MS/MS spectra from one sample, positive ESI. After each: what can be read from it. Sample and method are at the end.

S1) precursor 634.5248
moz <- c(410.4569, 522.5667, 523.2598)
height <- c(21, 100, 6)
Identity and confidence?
Likely inorganic or metal-containing ion. (p = 0.80). Retention 1801 s.

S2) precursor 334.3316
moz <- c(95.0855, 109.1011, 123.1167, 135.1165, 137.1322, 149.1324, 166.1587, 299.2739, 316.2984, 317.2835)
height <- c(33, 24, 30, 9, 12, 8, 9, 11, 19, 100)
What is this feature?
By mass alone: 123.1167 C9H15+, 109.1011 C8H13+, 95.0855 C7H11+. Formula: undetermined. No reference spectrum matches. Retention 1801 s.

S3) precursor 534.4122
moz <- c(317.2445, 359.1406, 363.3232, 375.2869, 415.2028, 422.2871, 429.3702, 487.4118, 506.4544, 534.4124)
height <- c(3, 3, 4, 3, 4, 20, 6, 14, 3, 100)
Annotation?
C30H57NNaO5+; most likely C30H57NO5 as [M+Na]+. No structure assigned. (p = 0.76). Retention 1807 s.
Peaks:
  317.2445 = C19H34NaO2+
  375.2869 = C22H40NaO3+
  422.2871 = C22H41NNaO5+
  534.4124 = precursor

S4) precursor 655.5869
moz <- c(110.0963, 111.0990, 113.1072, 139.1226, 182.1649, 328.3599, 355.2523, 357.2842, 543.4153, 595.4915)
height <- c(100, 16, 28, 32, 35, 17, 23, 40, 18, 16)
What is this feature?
By mass alone: 139.1226 C8H15N2+, 113.1072 C6H13N2+, 110.0963 C7H12N+. Formula: undetermined. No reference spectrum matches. Retention 1808 s.

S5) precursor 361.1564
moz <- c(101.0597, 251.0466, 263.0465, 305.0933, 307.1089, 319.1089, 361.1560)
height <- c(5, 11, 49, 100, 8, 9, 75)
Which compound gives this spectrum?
Precursor loses C4H8 to 305.0933. Tentative formulas, best first: C20H26O4P+ 0.47. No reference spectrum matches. Retention 1816 s.

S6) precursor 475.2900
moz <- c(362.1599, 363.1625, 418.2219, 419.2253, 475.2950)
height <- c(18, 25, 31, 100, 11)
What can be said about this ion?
Tentative formulas, best first: C24H43O9+ 0.29. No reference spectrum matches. Retention 1817 s.

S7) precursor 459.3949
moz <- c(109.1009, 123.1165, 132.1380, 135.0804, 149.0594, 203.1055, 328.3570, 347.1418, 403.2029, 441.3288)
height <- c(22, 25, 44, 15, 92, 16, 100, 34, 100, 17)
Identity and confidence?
By mass alone: 132.1380 C7H18NO+, 123.1165 C9H15+, 109.1009 C8H13+. Formula: undetermined. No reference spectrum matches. Retention 1819 s.

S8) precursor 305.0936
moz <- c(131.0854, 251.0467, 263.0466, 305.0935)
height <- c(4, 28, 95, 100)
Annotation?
Precursor loses C3H6 to 263.0466. Tentative formulas, best first: C16H18O4P+ 0.63; C17H18ClO3+ 0.24. The first would be C16H17O4P as [M+H]+. If C16H18O4P+: peaks explained: 263.0466 C13H12O4P+, 251.0467 C12H12O4P+, 131.0854 C10H11+. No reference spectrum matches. Retention 1822 s.

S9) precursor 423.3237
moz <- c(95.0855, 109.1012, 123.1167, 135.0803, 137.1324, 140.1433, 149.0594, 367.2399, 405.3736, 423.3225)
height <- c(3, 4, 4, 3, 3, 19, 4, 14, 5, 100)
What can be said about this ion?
Tentative composition C27H44NaO2+. This ion alone may not settle the call. Retention 1826 s.

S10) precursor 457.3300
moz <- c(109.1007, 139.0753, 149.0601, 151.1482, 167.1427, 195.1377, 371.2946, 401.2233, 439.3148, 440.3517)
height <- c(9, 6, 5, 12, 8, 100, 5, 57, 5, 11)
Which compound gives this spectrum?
Tentative composition C29H45O4+. This scan alone may not settle the call. (p = 0.78). Retention 1830 s.
Peaks:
  109.1007 = C8H13+
  139.0753 = C8H11O2+
  149.0601 = C9H9O2+
  151.1482 = C11H19+
  167.1427 = C11H19O+
  195.1377 = C12H19O2+
  371.2946 = C25H39O2+ (loss of C4H6O2)

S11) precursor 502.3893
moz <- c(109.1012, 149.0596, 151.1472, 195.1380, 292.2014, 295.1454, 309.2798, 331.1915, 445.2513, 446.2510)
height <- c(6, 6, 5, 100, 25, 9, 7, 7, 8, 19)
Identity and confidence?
Tentative formulas, best first: C31H52NO4+ 0.56. If C31H52NO4+: fragment formulas: 331.1915 C20H27O4+, 309.2798 C20H37O2+, 195.1380 C12H19O2+, 151.1472 C11H19+, 149.0596 C9H9O2+, 109.1012 C8H13+. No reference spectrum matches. Retention 1835 s.

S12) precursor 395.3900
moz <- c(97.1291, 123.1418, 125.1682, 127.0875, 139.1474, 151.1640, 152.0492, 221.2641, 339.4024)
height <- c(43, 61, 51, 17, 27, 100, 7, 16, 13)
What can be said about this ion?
Composition C26H51O2+; not identified further. This scan alone may not settle the call. Much of the strong signal is not assigned to this ion. Retention 1850 s.

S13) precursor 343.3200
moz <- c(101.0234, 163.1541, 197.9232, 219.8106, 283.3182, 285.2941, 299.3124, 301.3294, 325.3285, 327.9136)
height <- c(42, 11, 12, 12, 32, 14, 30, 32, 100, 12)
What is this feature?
Tentative composition C21H43O3+. This scan alone may not settle the call. Retention 1850 s.

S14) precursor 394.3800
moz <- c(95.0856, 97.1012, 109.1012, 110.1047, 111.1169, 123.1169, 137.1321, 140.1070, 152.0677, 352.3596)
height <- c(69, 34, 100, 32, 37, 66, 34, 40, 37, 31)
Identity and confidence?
By mass alone: 137.1321 C10H17+, 123.1169 C9H15+, 111.1169 C8H15+, 109.1012 C8H13+, 97.1012 C7H13+, 95.0856 C7H11+. Formula: undetermined. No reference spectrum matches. Retention 1852 s.

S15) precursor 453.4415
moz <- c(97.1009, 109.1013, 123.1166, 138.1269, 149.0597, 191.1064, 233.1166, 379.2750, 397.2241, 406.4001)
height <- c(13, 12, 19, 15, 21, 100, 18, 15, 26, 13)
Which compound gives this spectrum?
By mass alone: 123.1166 C9H15+, 109.1013 C8H13+, 97.1009 C7H13+. Tentative formulas, best first: C28H57N2O2+ 0.16. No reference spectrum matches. Retention 1854 s.

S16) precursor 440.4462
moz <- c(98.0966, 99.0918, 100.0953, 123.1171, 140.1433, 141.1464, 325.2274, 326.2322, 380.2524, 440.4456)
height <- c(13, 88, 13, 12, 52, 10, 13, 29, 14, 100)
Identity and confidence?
Tentative composition C28H58NO2+. This scan alone may not settle the call. Retention 1855 s.

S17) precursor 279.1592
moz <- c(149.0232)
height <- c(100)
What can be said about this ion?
Tentatively Dibutyl phthalate, CCCCOC(=O)c1ccccc1C(=O)OCCCC or a related isomer (C16H22O4, [M+H]+). Likely class: Benzene and substituted derivatives. (p = 0.51). Retention 1859 s.
Structure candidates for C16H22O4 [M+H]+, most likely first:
  Dibutyl phthalate, CCCCOC(=O)c1ccccc1C(=O)OCCCC 51%
  Diisobutyl phthalate, CC(C)COC(=O)c1ccccc1C(=O)OCC(C)C 7%
  MEHP, CCCCC(CC)COC(=O)c1ccccc1C(=O)O 5%
  not listed 37%
Peaks:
  149.0232 = C8H5O3+

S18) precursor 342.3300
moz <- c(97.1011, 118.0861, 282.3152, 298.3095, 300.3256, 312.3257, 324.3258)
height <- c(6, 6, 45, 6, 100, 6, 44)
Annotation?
By mass alone: 118.0861 C5H12NO2+, 97.1011 C7H13+. Formula: undetermined. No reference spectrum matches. Retention 1860 s.

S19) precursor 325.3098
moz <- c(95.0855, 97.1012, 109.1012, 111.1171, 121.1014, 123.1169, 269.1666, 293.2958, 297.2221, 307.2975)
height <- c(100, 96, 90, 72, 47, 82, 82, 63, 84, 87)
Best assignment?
C21H41O2+; most likely C21H40O2 as [M+H]+. No structure assigned. Likely class: Fatty Acyls. (p = 0.88). Retention 1861 s.
Peaks:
  95.0855 = C7H11+
  97.1012 = C7H13+
  109.1012 = C8H13+
  111.1171 = C8H15+
  121.1014 = C9H13+
  123.1169 = C9H15+
  307.2975 = C21H39O+ (loss of H2O)

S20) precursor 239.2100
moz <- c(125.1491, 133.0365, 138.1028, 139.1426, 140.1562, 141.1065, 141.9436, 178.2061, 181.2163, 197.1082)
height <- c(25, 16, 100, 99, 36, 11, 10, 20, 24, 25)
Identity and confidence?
Composition C14H27N2O+; not identified further. This scan alone may not settle the call. Much of the strong signal is not assigned to this ion. Retention 1866 s.

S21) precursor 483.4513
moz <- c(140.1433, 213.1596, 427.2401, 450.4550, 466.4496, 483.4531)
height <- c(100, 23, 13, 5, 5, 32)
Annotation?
By mass alone: 140.1433 C9H18N+. Tentative formulas, best first: C29H59N2O3+ 0.44. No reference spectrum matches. Retention 1870 s.

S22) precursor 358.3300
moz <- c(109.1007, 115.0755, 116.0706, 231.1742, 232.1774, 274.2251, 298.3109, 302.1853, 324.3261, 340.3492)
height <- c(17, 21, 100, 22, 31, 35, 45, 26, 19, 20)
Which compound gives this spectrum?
Tentative composition C21H44NO3+. This scan alone may not settle the call. (p = 0.74). Retention 1872 s.
Peaks:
  109.1007 = C8H13+
  115.0755 = C6H11O2+
  116.0706 = C5H10NO2+
  298.3109 = C19H40NO+ (loss of C2H4O2)

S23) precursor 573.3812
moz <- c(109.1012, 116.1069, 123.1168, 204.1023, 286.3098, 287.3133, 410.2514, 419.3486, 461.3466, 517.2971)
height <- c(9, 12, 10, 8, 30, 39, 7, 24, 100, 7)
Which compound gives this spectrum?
By mass alone: 123.1168 C9H15+, 109.1012 C8H13+. Formula: undetermined. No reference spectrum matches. Retention 1875 s.

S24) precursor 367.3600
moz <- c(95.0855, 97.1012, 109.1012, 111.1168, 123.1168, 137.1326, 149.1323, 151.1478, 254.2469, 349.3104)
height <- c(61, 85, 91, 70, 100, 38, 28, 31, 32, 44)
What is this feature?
By mass alone: 151.1478 C11H19+, 149.1323 C11H17+, 137.1326 C10H17+, 123.1168 C9H15+, 111.1168 C8H15+, 109.1012 C8H13+, 97.1012 C7H13+, 95.0855 C7H11+. Formula: undetermined. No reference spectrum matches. Retention 1877 s.

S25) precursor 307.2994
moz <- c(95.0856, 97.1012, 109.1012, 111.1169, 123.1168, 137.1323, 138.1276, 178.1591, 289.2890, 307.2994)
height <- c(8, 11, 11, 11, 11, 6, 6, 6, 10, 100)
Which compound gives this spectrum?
Composition C21H39O+; not identified further. (p = 1.00). Retention 1883 s.
Peaks:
  95.0856 = C7H11+
  97.1012 = C7H13+
  109.1012 = C8H13+
  111.1169 = C8H15+
  123.1168 = C9H15+
  137.1323 = C10H17+
  289.2890 = C21H37+ (loss of H2O)
  307.2994 = precursor

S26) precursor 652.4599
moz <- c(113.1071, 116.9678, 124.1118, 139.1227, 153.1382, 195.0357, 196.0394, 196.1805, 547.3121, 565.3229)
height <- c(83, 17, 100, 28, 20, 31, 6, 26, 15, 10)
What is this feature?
By mass alone: 153.1382 C9H17N2+, 139.1227 C8H15N2+, 124.1118 C8H14N+, 113.1071 C6H13N2+. Formula: undetermined. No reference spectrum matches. Retention 1890 s.

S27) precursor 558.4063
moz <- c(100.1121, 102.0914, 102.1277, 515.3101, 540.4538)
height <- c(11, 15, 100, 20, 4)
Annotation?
By mass alone: 102.1277 C6H16N+, 100.1121 C6H14N+. Tentative formulas, best first: C34H57NO3P+ 0.12. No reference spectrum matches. Retention 1891 s.

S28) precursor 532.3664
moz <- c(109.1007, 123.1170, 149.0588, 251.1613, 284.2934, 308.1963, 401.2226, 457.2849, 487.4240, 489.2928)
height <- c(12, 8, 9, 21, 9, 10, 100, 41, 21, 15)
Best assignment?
By mass alone: 123.1170 C9H15+, 109.1007 C8H13+. Formula: undetermined. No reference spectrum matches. Retention 1895 s.

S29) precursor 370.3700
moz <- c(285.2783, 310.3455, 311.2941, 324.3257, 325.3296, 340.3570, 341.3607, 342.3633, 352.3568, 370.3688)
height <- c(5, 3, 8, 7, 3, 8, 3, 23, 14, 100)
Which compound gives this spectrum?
Tentative composition C23H48NO2+. (p = 0.77). Retention 1903 s.
Peaks:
  285.2783 = C18H37O2+ (loss of C5H11N)
  310.3455 = C21H44N+ (loss of C2H4O2)
  311.2941 = C20H39O2+ (loss of C3H9N)
  324.3257 = C21H42NO+ (loss of C2H6O)
  340.3570 = C22H46NO+ (loss of CH2O)
  352.3568 = C23H46NO+ (loss of H2O)
  370.3688 = precursor

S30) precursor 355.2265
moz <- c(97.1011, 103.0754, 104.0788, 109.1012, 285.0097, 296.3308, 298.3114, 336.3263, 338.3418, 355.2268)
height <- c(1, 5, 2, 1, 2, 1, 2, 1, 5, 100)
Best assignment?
By mass alone: 109.1012 C8H13+, 97.1011 C7H13+. Formula: undetermined. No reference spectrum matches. Retention 1906 s.

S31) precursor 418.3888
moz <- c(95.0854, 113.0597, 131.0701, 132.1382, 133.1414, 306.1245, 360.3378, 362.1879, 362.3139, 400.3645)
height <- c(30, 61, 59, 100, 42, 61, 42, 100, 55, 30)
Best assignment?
By mass alone: 132.1382 C7H18NO+, 95.0854 C7H11+. Formula: undetermined. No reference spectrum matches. Retention 1909 s.

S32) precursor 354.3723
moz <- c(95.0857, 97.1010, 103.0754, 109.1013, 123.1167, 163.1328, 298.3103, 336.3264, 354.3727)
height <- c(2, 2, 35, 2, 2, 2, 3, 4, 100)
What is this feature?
Tentative composition C23H48NO+. Retention 1912 s.

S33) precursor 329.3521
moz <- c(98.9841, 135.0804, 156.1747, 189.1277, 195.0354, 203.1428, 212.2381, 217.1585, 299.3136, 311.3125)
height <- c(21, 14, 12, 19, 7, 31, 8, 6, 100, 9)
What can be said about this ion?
By mass alone: 156.1747 C10H22N+. Formula: undetermined. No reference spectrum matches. Retention 1914 s.

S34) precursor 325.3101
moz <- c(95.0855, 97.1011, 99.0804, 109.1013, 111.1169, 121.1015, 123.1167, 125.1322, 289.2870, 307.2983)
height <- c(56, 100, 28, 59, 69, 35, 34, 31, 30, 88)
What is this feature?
C21H41O2+; most likely C21H40O2 as [M+H]+. No structure assigned. Likely class: Fatty Acyls. (p = 0.90). Retention 1920 s.
Peaks:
  95.0855 = C7H11+
  97.1011 = C7H13+
  99.0804 = C6H11O+
  109.1013 = C8H13+
  111.1169 = C8H15+
  121.1015 = C9H13+
  123.1167 = C9H15+
  125.1322 = C9H17+
  289.2870 = C21H37+ (loss of 2 H2O)
  307.2983 = C21H39O+ (loss of H2O)

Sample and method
Organism or sample type: Homo sapiens
MS platform: LTQ Orbitrap Velos
Sample: material: primary human airway epithelial cells; method: lipidomics LC-MS/MS positive mode, HSS T3 column, LTQ Orbitrap Velos; treatment: icMERS-CoV infection; time: 0 h
Study: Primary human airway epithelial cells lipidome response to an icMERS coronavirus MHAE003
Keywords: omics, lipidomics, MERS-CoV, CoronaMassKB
